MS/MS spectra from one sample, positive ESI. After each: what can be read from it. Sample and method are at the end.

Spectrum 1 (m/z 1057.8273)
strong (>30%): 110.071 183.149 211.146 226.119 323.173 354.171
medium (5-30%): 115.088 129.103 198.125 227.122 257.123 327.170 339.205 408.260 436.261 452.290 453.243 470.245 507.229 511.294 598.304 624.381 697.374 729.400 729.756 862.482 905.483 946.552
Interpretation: Low-mass fragments fit 129.103 C6H13N2O+. Formula: undetermined. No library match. RT 5.0 min.

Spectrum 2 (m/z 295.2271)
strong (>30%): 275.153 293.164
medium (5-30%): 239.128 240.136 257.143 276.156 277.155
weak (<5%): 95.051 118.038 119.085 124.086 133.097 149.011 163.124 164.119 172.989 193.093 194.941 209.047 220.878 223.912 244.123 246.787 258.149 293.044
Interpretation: Ion formula probably C18H31O3+. The call may need more than this one scan. Much of the strong signal is not assigned to this ion. RT 6.9 min.

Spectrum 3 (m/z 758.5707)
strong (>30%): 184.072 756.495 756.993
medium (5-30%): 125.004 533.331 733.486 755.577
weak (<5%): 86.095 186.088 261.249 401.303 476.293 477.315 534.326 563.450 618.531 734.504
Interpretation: Ion formula C42H81NO8P+; adduct and structure open. A better scan would help confirm this. RT 9.8 min.

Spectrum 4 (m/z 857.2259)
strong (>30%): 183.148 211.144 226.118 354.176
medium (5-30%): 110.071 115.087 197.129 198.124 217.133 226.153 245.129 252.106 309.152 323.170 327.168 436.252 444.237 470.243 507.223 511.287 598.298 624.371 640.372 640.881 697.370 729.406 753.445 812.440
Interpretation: Low-mass fragments fit 115.087 C5H11N2O+, 110.071 C5H8N3+. Formula: undetermined. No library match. RT 5.0 min.

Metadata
Organism: Homo sapiens
Mass spectrometer: maXis
Study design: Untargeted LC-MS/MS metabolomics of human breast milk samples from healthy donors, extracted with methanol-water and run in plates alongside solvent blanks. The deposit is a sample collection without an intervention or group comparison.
This injection: method: positive ESI, C18 RP-UPLC, maXis Impact, 5 uL injection; extract: methanol-water (4:1); material: breast milk; clinical group: healthy
